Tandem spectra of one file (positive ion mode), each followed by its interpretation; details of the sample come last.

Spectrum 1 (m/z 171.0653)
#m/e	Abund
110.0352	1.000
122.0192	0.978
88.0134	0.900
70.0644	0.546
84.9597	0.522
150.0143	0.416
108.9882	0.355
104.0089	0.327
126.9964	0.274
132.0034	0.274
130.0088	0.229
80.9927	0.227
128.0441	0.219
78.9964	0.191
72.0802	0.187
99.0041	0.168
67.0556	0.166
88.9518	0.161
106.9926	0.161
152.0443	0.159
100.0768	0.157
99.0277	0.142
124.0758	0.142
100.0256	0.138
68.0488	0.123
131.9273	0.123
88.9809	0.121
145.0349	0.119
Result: No annotation. RT = 430 s

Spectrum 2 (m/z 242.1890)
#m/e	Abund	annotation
225.1600	1.000	C12H21N2O2+ (NH3 lost)
197.1630	0.400
70.0649	0.382	C4H8N+
84.0809	0.319	C5H10N+
226.1650	0.274
86.0969	0.210	C5H12N+
141.1026	0.205	C7H13N2O+
84.9598	0.177
114.9701	0.142
95.0849	0.138	C7H11+
198.1679	0.118
112.0764	0.112	C6H10NO+
102.0914	0.110	C5H12NO+
242.1857	0.106	precursor
69.0704	0.094	C5H9+
113.0712	0.093	C5H9N2O+
130.0096	0.089
172.9585	0.086
175.1197	0.086
200.1208	0.082
199.0616	0.080
91.0548	0.076	C7H7+
120.0802	0.076	C8H10N+
137.0262	0.072
83.0507	0.068
197.0850	0.066
196.1070	0.065
95.0499	0.063	C6H7O+
Result: Ion formula probably C12H24N3O2+. RT = 371 s.
Candidates, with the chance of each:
3-(4-aminobutyl)-6-(2-methylpropyl)piperazine-2,5-dione, CC(C)CC1NC(=O)C(CCCCN)NC1=O as [M+H]+, p=0.18
H-Lys-Leu-OH, CC(C)CC(NC(=O)C(N)CCCCN)C(=O)O as [M+H-H2O]+, p=0.03
not listed, p=0.79

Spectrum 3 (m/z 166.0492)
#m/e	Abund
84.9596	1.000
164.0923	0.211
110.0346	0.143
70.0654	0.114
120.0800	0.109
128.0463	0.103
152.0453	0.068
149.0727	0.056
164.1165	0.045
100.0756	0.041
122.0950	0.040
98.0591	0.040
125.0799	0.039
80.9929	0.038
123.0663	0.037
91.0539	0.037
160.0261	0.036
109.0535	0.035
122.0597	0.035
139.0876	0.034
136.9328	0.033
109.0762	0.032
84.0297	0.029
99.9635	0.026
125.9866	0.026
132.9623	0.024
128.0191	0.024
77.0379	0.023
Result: Composition C6H9NNaO3+; not identified further. Another ion of the same compound would help confirm this. Some main peaks are unassigned, so the spectrum may be mixed. RT = 421 s

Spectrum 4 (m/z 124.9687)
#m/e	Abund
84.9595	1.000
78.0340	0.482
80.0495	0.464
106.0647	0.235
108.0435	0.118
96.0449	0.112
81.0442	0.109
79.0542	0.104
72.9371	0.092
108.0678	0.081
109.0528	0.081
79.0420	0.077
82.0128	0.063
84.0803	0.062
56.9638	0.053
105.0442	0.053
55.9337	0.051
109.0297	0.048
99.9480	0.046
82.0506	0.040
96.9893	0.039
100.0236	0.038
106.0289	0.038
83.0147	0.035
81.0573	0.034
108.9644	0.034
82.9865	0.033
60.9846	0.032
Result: Not annotated. RT = 398 s

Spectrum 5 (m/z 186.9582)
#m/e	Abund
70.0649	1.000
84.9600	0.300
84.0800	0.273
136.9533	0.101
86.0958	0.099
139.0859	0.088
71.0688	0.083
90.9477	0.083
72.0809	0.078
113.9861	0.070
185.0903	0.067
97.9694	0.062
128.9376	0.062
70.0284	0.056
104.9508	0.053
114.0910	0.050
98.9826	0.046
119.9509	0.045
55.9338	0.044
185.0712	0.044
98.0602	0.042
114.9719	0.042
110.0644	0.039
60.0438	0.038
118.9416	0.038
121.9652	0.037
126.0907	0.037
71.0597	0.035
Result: Unknown. RT = 401 s

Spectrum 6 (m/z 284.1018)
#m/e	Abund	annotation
136.0623	1.000	C5H6N5+
71.0120	0.150	C3H3O2+
187.9150	0.116
91.0541	0.107	C7H7+
137.0653	0.100
103.0752	0.099	C5H11O2+
193.0976	0.099
227.0094	0.099
154.9414	0.085
136.9320	0.084
71.0844	0.082	C5H11+
110.0589	0.082
243.0992	0.080
247.0618	0.080
244.0043	0.077
84.9597	0.070
167.9727	0.070
245.0418	0.070
128.9870	0.069
123.0772	0.068
69.0712	0.066
96.0899	0.066
120.9661	0.066
218.0822	0.066
84.0893	0.064
240.9446	0.064
245.0225	0.064
83.0852	0.061	C6H11+
Result: Ion formula probably C10H14N5O5+. RT = 383 s.
Candidates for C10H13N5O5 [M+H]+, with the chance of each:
2-(6-aminopurin-9-yl)-5-(dihydroxymethyl)oxolane-3,4-diol, Nc1ncnc2c1ncn2C1OC(C(O)O)C(O)C1O, p=0.13
2-(6-aminopurin-9-yl)oxy-5-(hydroxymethyl)oxolane-3,4-diol, Nc1ncnc2c1ncn2OC1OC(CO)C(O)C1O, p=0.04
2-(6-aminopurin-9-yl)-5-(hydroxymethyl)oxolane-2,3,4-triol, Nc1ncnc2c1ncn2C1(O)OC(CO)C(O)C1O, p=0.03
2-(6-aminopurin-9-yl)-5-(hydroperoxymethyl)oxolane-3,4-diol, Nc1ncnc2c1ncn2C1OC(COO)C(O)C1O, p=0.03
not listed, p=0.77

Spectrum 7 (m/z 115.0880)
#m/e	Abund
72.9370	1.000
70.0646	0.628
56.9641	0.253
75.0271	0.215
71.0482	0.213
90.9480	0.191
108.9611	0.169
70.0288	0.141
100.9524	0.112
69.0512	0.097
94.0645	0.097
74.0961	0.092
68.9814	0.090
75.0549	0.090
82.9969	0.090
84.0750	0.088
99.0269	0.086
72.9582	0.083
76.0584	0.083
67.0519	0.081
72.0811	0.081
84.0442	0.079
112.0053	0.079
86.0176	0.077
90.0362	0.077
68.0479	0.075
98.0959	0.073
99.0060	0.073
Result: Ion C5H11N2O+, likely [M+H]+ of C5H10N2O; structure open. Some main peaks are unassigned, so the spectrum may be mixed. RT = 395 s

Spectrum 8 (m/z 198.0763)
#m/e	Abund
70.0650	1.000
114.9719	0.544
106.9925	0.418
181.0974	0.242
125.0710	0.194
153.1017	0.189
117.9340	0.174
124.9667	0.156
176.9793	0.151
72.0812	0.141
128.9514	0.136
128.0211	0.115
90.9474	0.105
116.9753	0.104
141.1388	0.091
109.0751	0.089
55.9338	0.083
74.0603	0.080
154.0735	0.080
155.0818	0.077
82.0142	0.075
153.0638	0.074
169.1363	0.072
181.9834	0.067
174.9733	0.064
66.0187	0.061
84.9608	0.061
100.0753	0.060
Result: Small ions: 74.0603 C3H8NO+, 72.0812 C4H10N+, 70.0650 C4H8N+. Often a marker: 70.0650 (proline immonium); isomers are possible. RT = 433 s

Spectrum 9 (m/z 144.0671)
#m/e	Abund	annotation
102.0549	1.000	C4H8NO2+ (C2H2O lost)
74.0238	0.701	C2H4NO2+ (C4H6O lost)
74.0599	0.680	C3H8NO+ (C3H2O2 lost)
100.1121	0.414
122.0193	0.299
84.0442	0.229	C4H6NO+ (C2H4O2 lost)
97.0283	0.152	C5H5O2+ (CH5NO lost)
104.0093	0.144
60.9862	0.141
80.9928	0.133
84.9597	0.108
85.0290	0.088	C4H5O2+ (C2H5NO lost)
62.9821	0.065
70.0650	0.059	C4H8N+ (C2H2O3 lost)
103.0576	0.057
78.9980	0.055
125.0226	0.054
58.0652	0.051	C3H8N+ (C3H2O3 lost)
90.9908	0.051
118.9945	0.046
84.0813	0.044
85.0473	0.044
102.0905	0.035
113.0291	0.035
75.0646	0.033
75.0277	0.031
69.0698	0.030
141.0119	0.024
Result: [M+H]+ of C6H9NO3; a weak lead is Acetyl-homoserine lactone, CC(=O)NC1CCOC1=O or something close to it. Likely class: Carboxylic acids and derivatives. RT = 420 s.
Candidates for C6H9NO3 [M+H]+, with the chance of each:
Acetyl-homoserine lactone, CC(=O)NC1CCOC1=O, p=0.41
not listed, p=0.59

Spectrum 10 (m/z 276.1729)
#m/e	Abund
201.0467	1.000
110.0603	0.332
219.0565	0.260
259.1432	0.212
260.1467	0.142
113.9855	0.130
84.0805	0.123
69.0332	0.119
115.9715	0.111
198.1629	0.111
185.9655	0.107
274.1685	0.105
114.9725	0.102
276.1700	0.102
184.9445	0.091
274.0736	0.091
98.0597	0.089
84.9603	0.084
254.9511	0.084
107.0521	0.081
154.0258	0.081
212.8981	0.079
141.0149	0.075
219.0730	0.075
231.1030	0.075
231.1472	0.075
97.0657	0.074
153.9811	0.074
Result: Mass differences fit NH3 to 259.1432. Small ions: 97.0657 C6H9O+, 84.0805 C5H10N+. RT = 409 s

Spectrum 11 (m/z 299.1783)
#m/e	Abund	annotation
107.0492	1.000	C7H7O+
299.1759	0.816	precursor
133.0651	0.104	C9H9O+
150.0916	0.088	C9H12NO+
110.0713	0.082
108.0527	0.075
191.1181	0.061	C11H15N2O+
228.1135	0.057
193.1337	0.051	C11H17N2O+
176.1075	0.040	C11H14NO+
282.1493	0.037
148.0759	0.036
162.0917	0.036
136.0759	0.032
179.1185	0.027
192.1247	0.024
121.0647	0.024
273.1346	0.023
166.0724	0.016
284.1032	0.015
297.1451	0.014
190.1107	0.013
134.0686	0.012
70.0650	0.011
135.0805	0.010
Result: Ion formula probably C18H23N2O2+. RT = 352 s

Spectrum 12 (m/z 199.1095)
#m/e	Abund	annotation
70.0648	1.000	C4H8N+
125.0711	0.321	C6H9N2O+ (C3H6O2 lost)
106.9913	0.270
85.0649	0.225	C5H9O+
72.0810	0.136	C4H10N+
97.0762	0.128	C5H9N2+
128.9507	0.127
197.1278	0.102
153.1034	0.095	C8H13N2O+ (CH2O2 lost)
78.9985	0.092
83.0498	0.092	C5H7O+
169.1334	0.089
84.9595	0.083
125.0017	0.076
100.9903	0.072
71.0487	0.066	C4H7O+
98.0600	0.066	C5H8NO+
81.0695	0.065	C6H9+
63.0018	0.061
84.0448	0.059	C4H6NO+
112.9755	0.057
116.9764	0.057
176.9789	0.055
98.9847	0.055
136.0623	0.052
97.0289	0.050	C5H5O2+
142.1414	0.050
182.0940	0.049
Result: Ion C9H15N2O3+, likely [M+H]+ of C9H14N2O3; structure open. RT = 375 s

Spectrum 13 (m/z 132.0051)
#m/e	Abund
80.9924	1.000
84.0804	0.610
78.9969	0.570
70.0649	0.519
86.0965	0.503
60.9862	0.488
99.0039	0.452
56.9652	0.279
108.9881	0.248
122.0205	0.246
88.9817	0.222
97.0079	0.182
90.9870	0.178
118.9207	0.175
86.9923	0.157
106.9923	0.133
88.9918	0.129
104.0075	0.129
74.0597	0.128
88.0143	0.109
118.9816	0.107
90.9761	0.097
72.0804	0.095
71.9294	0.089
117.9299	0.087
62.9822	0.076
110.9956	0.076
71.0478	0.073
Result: Reads as metal adduct ion. RT = 406 s

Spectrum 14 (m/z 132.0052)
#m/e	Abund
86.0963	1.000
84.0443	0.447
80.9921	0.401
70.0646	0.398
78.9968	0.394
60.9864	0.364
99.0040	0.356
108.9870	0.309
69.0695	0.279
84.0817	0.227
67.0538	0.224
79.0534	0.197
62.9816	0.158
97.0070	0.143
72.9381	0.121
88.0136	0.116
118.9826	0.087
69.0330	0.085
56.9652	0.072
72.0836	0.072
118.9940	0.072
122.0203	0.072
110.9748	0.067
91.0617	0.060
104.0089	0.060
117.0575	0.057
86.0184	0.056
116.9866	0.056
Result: Mass differences fit CO2 to 88.0136. RT = 369 s

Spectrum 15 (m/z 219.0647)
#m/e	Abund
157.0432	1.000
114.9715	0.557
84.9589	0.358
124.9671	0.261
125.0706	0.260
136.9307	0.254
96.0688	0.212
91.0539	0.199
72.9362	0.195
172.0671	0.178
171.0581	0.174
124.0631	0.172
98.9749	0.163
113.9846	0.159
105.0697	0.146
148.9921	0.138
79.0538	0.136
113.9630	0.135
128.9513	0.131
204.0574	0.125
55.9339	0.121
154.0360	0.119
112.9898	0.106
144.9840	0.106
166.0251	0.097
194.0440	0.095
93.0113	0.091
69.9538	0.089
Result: Small ions: 105.0697 C8H9+, 91.0539 C7H7+, 79.0538 C6H7+. Often a marker: 91.0539 (benzyl or tropylium); isomers are possible. RT = 379 s

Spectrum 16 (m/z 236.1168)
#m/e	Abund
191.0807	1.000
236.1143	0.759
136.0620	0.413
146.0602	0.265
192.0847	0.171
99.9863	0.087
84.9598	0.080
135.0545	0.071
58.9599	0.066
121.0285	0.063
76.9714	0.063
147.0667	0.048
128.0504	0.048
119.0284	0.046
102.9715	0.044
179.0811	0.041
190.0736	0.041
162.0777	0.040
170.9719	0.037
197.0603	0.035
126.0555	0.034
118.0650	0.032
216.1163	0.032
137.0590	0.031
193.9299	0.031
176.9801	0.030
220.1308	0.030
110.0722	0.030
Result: Ion C10H14N5O2+, likely [M+H]+ of C10H13N5O2; structure open. RT = 419 s

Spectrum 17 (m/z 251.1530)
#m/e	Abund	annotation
110.0707	1.000	C5H8N3+
251.1509	0.591	precursor
110.0594	0.521	C6H8NO+
223.1575	0.303
86.0969	0.266	C5H12N+
178.1346	0.255	C10H16N3+ (C2H3NO2 lost)
195.1137	0.203	C10H15N2O2+ (C2H4N2 lost)
137.0466	0.167	C5H5N4O+
81.0445	0.130	C4H5N2+
115.9611	0.128
155.0825	0.128	C7H11N2O2+ (C5H8N2 lost)
82.0531	0.127
195.0460	0.112
231.1131	0.102
166.0611	0.097	C7H8N3O2+ (C5H11N lost)
206.0916	0.091	C10H12N3O2+ (C2H7N lost)
58.9593	0.083
99.9870	0.080
117.9981	0.080
232.0805	0.072
97.0402	0.070	C4H5N2O+
234.9509	0.066
111.0553	0.062	C5H7N2O+
190.1389	0.060
95.0604	0.059	C5H7N2+
212.9828	0.059
136.0114	0.058
234.1231	0.057	C12H16N3O2+ (NH3 lost)
Result: Ion C12H19N4O2+, likely [M+H]+ of C12H18N4O2; structure open. Likely class: Carboxylic acids and derivatives. RT = 427 s.
Candidates, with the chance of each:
Cyclo(histidyl-leucyl), CC(C)CC1NC(=O)C(Cc2cnc[nH]2)NC1=O as [M+H]+, p=0.10
Histidinyl-Leucine, CC(C)CC(NC(=O)C(N)Cc1c[nH]cn1)C(=O)O as [M+H-H2O]+, p=0.05
not listed, p=0.85

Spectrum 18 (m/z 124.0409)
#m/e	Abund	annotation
80.0495	1.000	C5H6N+ (CO2 lost)
124.0394	0.892	precursor
78.0338	0.731	C5H4N+ (CH2O2 lost)
96.0442	0.182	C5H6NO+ (CO lost)
84.9602	0.176
105.0452	0.068
79.0541	0.066
106.0655	0.062
106.0287	0.061	C6H4NO+ (H2O lost)
81.0538	0.059
80.9919	0.056
79.0368	0.046
122.0971	0.043
109.0519	0.038
67.0543	0.038
62.9814	0.033
70.0656	0.031
105.0703	0.030
122.0607	0.025
107.0734	0.024
122.0236	0.021
77.0381	0.020
83.0595	0.019
90.0425	0.017
55.9332	0.017
104.0090	0.016
107.0324	0.016
67.9366	0.015
Result: Ion formula probably C6H6NO2+. This scan alone may not settle the call. RT = 358 s.
Candidates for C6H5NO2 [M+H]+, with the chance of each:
nicotinic acid, O=C(O)c1cccnc1, p=0.30
not listed, p=0.70

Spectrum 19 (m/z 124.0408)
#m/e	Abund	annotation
124.0394	1.000	precursor
80.0493	0.875	C5H6N+ (CO2 lost)
78.0335	0.577	C5H4N+ (CH2O2 lost)
84.9600	0.220
96.0450	0.202	C5H6NO+ (CO lost)
122.0962	0.099
79.0545	0.078
106.0655	0.063
108.0448	0.055
106.0293	0.054	C6H4NO+ (H2O lost)
81.0522	0.036
79.0386	0.035
55.9339	0.029
105.0710	0.029
105.0452	0.024
56.9643	0.023
83.0605	0.021
107.0737	0.020
80.9930	0.017
70.0654	0.017
67.0542	0.016
109.0775	0.016
98.9774	0.014
69.0583	0.014
82.0139	0.014
94.0296	0.014
121.0877	0.013
109.9431	0.013
Result: Ion C6H6NO2+, likely [M+H]+ of C6H5NO2; structure open. This scan alone may not settle the call. RT = 380 s.
Candidates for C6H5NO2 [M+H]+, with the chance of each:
nicotinic acid, O=C(O)c1cccnc1, p=0.33
not listed, p=0.67

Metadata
Species: Nocardia
Instrument: maXis
Preparation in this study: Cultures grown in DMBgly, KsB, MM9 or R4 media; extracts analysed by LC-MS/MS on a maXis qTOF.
Sample: medium: MM9; strain: IFM0406
Dataset: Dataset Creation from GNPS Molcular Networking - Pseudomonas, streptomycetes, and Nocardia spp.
